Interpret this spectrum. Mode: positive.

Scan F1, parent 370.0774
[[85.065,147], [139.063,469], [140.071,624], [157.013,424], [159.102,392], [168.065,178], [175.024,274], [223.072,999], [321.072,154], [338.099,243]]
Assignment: Best ion formula, uncertain: C15H16NO10+. Observed at 1.7 min.
Peak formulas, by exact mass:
- 85.065: C5H9O+
- 139.063: C7H9NO2+•
- 140.071: C7H10NO2+
- 157.013: C6H5O5+
- 168.065: C8H10NO3+
- 175.024: C6H7O6+

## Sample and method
Organism: Zea mays, Bacillus subtilis
Mass spectrometer: Q-Exactive
Preparation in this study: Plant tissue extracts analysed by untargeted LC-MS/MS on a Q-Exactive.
Time: time point T3
Material: root
Study: Corn Time Laps II
